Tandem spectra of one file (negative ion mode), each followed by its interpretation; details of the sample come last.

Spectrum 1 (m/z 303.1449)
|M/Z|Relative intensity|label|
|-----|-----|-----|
|51.9358|21||
|59.0137|100|C2H3O2-|
|87.0088|29|C3H3O3-|
|94.0230|20||
|141.9731|21||
|219.0697|37||
Call: Ion formula probably C14H23O7-. This scan alone may not settle the call. The spectrum may be mixed. Elutes at 2.8 min. Energy setting: 30.

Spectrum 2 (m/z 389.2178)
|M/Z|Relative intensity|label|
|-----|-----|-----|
|52.9178|8||
|59.0138|100|C2H3O2-|
|87.0086|17|C3H3O3-|
|214.9642|8||
|287.3099|9||
Call: Ion formula probably C19H33O8-. The spectrum may be mixed. Elutes at 2.8 min. Energy setting: 30.

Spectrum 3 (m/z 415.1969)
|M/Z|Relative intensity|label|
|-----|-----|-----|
|56.0387|20||
|57.8822|20||
|59.0138|100|C2H3O2-|
|87.0090|37|C3H3O3-|
|167.5096|19||
Call: Composition C20H31O9-; not identified further. The spectrum may be mixed. Elutes at 2.8 min. Energy setting: 30.

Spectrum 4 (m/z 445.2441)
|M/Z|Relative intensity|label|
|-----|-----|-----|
|59.0139|100|C2H3O2-|
|244.2760|23||
|363.8607|27||
Call: Ion formula probably C22H37O9-. This scan alone may not settle the call. The spectrum may be mixed. Elutes at 2.8 min. Energy setting: 30.

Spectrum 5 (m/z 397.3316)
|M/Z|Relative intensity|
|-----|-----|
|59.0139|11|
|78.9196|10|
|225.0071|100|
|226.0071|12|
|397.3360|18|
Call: Ion formula probably C24H45O4-. This scan alone may not settle the call. Much of the strong signal is not assigned to this ion. The spectrum may be mixed. Elutes at 2.8 min. Energy setting: 30.

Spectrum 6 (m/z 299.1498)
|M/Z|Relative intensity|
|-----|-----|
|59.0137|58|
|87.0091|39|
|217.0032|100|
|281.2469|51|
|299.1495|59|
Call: Composition C15H23O6-; not identified further. Another ion of the same compound would help confirm this. The spectrum may be mixed. Elutes at 2.8 min. Energy setting: 30.

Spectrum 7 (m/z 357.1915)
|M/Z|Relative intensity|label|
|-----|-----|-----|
|59.0139|100|C2H3O2-|
|128.4468|24||
|143.0722|33|C7H11O3-|
|158.6531|29||
|250.1910|27||
Call: Composition C18H29O7-; not identified further. The spectrum may be mixed. Elutes at 2.8 min. Energy setting: 30.

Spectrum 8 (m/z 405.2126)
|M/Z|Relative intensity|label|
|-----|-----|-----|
|52.1477|9||
|56.5569|9||
|59.0138|100|C2H3O2-|
|79.2626|7||
|100.8436|9||
|173.7152|9||
|345.2750|10||
Call: Composition C19H33O9-; not identified further. This scan alone may not settle the call. The spectrum may be mixed. Elutes at 2.8 min. Energy setting: 30.

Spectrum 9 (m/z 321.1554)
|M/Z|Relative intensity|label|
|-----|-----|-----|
|59.0139|100|C2H3O2-|
|73.0294|38|C3H5O2-|
|99.9077|27||
|162.9814|28||
|173.0736|27||
Call: Ion formula probably C14H25O8-. The spectrum may be mixed. Elutes at 2.8 min. Energy setting: 30.

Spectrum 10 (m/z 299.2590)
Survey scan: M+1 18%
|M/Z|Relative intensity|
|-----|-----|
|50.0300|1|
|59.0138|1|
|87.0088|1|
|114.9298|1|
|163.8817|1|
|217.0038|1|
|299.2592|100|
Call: Composition C18H35O3-; not identified further. May be an in-source fragment. Elutes at 2.8 min. Energy setting: 30.

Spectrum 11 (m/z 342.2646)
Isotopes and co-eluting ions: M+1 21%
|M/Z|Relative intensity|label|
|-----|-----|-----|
|59.0138|100|C2H3O2-|
|59.4547|3||
|80.0132|3||
|115.1905|3||
|203.6793|4||
Call: Composition C19H36NO4-; not identified further. This scan alone may not settle the call. Elutes at 2.8 min. Energy setting: 30.

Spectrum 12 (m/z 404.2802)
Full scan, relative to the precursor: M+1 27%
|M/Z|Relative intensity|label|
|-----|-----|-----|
|59.0139|100|C2H3O2-|
|60.5284|10||
|61.9883|11||
|88.8242|12||
|109.6889|11||
|249.0837|10||
Call: Ion formula probably C24H38NO4-. Elutes at 2.8 min. Energy setting: 30.

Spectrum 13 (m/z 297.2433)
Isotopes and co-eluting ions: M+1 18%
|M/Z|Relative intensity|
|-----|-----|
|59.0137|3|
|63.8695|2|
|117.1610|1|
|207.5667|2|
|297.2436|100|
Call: Composition C18H33O3-; not identified further. This scan alone may not settle the call. Elutes at 2.8 min. Energy setting: 30.

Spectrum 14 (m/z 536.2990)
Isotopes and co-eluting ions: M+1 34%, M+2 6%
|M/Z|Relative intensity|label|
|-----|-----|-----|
|61.9884|2||
|130.8349|2||
|152.9955|2||
|272.0519|2||
|281.2086|4||
|281.2487|100|C18H33O2-|
|282.2537|3||
|536.2969|5|C25H47NO9P- precursor|
Call: Ion formula probably C25H47NO9P-. Elutes at 2.8 min. Energy setting: 30.
Chance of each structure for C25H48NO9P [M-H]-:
- CCCCCCCCC=CCCCCCCCC(=O)OCC(O)COP(=O)(O)OCC(N)C(=O)OC 12%
- CCCCCCCCC=CCCCCCCCC(=O)OC(COC)COP(=O)(O)OCC(N)C(=O)O 5%
- none of these 83%

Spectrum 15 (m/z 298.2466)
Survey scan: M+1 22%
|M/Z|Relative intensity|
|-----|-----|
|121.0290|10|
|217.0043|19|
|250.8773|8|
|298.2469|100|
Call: Composition C18H33O3-; not identified further. What was isolated is the M+1 isotope of that ion. Elutes at 2.8 min. Energy setting: 30.

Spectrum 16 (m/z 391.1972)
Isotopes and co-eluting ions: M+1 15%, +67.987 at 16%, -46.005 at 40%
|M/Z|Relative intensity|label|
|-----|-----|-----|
|59.0140|100|C2H3O2-|
|87.0090|65|C3H3O3-|
|89.6972|48||
|173.4541|50||
|187.0097|45|C3H7O9-|
Call: Ion formula probably C18H31O9-. Elutes at 2.9 min. Energy setting: 30.

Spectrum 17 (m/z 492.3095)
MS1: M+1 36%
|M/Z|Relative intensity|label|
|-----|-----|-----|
|61.9885|1||
|78.9592|1||
|168.0422|2||
|195.7996|1||
|224.0694|10|C7H15NO5P-|
|242.0801|2||
|267.1956|3||
|267.2036|2||
|267.2329|100|C17H31O2-|
|268.2374|3||
|289.8949|1||
|492.3081|15|C24H47NO7P- precursor|
Call: Ion C24H47NO7P-, likely [M-H]- of C24H48NO7P; structure open. Likely class: Glycerophospholipids. Elutes at 2.9 min. Energy setting: 30.
Chance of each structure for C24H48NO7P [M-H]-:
- CCCCCCCC=CCCCCCCCC(=O)OCC(O)COP(=O)(O)OCCN(C)C (in silico) 10%
- CCCCCCC1CC1CCCCCCCC(=O)OCC(O)COP(=O)(O)OCCN(C)C (in silico) 5%
- none of these 85%

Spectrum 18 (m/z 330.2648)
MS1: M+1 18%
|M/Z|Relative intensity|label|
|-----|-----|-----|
|59.0138|100|C2H3O2-|
|87.0089|5|C3H3O3-|
|266.5872|2||
Call: Composition C18H36NO4-; not identified further. This scan alone may not settle the call. Elutes at 2.9 min. Energy setting: 30.

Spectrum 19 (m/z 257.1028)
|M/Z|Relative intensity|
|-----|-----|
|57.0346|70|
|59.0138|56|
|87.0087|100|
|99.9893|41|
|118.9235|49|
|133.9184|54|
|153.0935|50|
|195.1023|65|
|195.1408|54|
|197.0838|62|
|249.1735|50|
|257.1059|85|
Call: Ion formula probably C12H17O6-. The spectrum may be mixed. Elutes at 2.9 min. Energy setting: 30.

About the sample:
Sample origin: Caenorhabditis elegans
Acquired on: Thermo Orbitrap ID-X Tribrid
Study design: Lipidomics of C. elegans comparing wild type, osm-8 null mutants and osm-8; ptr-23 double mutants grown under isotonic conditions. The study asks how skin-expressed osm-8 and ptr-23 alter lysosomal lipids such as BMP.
Method: negative mode lipidomics, C18
Medium: NGM plates with OP50, 51 mM NaCl
Genotype: wild type
Material: whole worms (day 1 adults)
Time: day 1 adult
Project: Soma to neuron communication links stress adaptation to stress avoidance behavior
